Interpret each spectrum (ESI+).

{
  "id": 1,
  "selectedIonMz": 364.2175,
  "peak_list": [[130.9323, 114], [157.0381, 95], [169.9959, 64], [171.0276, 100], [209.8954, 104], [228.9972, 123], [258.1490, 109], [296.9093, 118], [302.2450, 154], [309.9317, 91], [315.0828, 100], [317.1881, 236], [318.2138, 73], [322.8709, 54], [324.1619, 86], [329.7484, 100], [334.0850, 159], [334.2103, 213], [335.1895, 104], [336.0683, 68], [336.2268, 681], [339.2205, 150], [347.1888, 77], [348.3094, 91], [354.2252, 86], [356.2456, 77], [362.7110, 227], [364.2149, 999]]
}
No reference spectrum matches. No formula scored well. Neutral losses: NH3 to 347.1888, CH2O2 to 318.2138. It comes off at 8.9 min.

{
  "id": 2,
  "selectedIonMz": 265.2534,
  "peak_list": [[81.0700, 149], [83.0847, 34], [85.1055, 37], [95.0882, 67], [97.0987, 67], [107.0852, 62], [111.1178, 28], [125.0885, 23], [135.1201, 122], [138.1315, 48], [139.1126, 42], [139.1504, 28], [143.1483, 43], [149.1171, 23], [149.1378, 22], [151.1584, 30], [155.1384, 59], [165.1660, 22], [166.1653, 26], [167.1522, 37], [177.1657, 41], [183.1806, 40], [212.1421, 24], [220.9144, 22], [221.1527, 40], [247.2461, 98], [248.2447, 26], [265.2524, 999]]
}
Probably FA 18:1, C18H34O2, as [M+H-H2O]+. It comes off at 9.4 min.

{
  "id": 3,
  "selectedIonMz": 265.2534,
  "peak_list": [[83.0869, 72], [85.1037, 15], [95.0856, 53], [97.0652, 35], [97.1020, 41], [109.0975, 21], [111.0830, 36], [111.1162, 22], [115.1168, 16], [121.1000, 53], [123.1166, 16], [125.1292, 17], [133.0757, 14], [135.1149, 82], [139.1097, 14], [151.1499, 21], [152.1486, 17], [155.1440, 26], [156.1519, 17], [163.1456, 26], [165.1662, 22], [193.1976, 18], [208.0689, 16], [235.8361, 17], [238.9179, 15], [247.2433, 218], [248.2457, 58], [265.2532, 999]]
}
C18H33O+; most likely C18H34O2 as [M+H-H2O]+. No structure assigned. (p = 0.89). It comes off at 9.4 min.

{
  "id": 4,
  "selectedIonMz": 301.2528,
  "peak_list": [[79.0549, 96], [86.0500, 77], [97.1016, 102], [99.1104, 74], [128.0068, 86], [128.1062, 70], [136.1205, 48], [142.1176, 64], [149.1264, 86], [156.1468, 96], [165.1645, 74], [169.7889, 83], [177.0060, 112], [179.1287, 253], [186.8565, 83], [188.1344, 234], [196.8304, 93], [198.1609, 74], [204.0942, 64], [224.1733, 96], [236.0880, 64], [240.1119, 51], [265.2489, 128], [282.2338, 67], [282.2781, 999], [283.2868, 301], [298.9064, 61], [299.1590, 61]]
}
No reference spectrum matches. No formula scored well. By mass alone: 165.1645 C12H21+, 97.1016 C7H13+, 79.0549 C6H7+. It comes off at 9.4 min.

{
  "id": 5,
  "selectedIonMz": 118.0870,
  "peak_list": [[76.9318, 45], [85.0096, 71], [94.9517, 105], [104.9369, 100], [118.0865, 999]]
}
Tentative composition C5H12NO2+. A better scan would help confirm this. It comes off at 9.5 min.

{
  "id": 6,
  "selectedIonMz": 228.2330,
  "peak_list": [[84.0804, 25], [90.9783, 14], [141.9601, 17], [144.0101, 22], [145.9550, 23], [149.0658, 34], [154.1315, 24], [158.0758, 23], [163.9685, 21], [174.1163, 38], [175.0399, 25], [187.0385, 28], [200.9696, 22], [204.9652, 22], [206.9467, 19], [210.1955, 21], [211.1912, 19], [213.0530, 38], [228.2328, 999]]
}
Tentative composition C14H30NO+. A better scan would help confirm this. It comes off at 9.5 min.

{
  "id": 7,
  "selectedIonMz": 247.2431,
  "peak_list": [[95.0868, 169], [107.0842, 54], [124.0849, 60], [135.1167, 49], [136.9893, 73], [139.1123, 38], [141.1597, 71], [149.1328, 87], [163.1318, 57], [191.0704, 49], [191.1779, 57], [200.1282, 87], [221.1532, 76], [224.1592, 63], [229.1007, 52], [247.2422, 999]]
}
Ion formula C18H31+; adduct and structure open. A better scan would help confirm this. It comes off at 9.6 min.

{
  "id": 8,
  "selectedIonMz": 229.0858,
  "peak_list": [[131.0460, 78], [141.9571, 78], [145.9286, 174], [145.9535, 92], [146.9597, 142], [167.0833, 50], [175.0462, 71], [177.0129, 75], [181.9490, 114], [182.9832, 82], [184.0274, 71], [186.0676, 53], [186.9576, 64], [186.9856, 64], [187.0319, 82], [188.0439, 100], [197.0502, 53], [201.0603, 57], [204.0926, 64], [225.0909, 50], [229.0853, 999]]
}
Ion formula C14H13O3+; adduct and structure open. A better scan would help confirm this. It comes off at 9.6 min.

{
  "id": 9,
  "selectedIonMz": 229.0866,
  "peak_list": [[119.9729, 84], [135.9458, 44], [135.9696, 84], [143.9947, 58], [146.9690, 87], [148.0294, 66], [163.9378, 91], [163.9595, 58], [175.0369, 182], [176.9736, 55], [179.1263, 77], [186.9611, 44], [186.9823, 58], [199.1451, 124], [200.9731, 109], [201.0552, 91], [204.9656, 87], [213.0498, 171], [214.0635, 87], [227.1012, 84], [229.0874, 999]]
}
Tentative composition C14H13O3+. It comes off at 9.6 min.

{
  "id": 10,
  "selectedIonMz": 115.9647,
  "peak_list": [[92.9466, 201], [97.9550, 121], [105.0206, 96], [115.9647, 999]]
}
Likely inorganic or metal-containing ion. A better scan would help confirm this. (p = 0.76). It comes off at 9.7 min.

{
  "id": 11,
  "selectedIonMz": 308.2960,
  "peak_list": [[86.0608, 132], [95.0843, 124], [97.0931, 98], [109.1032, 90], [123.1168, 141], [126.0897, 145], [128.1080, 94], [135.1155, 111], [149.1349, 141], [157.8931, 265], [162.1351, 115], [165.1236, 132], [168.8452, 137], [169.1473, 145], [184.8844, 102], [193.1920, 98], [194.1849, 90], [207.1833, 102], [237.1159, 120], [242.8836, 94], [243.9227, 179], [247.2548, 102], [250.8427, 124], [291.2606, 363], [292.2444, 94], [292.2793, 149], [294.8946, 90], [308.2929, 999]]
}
Ion formula C20H38NO+; adduct and structure open. A better scan would help confirm this. Much of the strong signal is not assigned to this ion. It comes off at 9.8 min.

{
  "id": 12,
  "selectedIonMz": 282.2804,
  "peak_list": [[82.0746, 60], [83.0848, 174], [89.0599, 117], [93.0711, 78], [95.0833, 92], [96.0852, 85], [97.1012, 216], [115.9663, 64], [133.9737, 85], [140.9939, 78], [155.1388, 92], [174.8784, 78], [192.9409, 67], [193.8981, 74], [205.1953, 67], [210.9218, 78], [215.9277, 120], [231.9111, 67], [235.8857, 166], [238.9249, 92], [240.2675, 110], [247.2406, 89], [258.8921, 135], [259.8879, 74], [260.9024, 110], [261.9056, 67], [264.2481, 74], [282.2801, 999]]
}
Tentative composition C18H36NO+. It comes off at 9.9 min.

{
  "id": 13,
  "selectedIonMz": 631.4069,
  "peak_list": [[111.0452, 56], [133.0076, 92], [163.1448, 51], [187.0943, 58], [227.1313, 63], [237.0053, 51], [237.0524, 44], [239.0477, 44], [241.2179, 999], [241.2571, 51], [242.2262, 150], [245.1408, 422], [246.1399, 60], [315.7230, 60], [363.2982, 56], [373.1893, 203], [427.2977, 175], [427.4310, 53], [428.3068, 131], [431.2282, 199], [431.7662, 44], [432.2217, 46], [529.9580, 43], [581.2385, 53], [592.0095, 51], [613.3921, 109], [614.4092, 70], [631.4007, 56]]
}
C33H59O11+; most likely C33H58O11 as [M+H]+. No structure assigned. Another ion of the same compound would help confirm this. (p = 0.78). It comes off at 10.0 min.

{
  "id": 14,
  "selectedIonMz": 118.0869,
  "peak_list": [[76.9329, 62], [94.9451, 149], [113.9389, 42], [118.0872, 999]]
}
Tentative composition C5H12NO2+. It comes off at 10.0 min.

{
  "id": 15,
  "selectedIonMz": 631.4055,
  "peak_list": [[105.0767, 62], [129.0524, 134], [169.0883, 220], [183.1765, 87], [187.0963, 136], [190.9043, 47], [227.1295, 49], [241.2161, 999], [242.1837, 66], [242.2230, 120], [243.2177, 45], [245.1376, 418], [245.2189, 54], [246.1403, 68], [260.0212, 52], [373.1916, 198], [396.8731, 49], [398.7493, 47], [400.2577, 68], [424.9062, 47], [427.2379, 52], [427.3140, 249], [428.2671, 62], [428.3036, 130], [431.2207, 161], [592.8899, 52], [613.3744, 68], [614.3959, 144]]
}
C33H59O11+; most likely C33H58O11 as [M+H]+. No structure assigned. Another ion of the same compound would help confirm this. (p = 0.72). It comes off at 10.0 min.

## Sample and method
Organism: Citrus sinensis
Instrument: maXis 4G
Preparation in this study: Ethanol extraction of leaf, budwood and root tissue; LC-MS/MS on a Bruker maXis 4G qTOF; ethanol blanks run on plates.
Extract: ethanol
Strain: Ruby Red scion
Genotype: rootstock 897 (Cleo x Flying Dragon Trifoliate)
Setting: orchard grove
Health: Sick
Disease rating: 4
Material: Budwood
Study: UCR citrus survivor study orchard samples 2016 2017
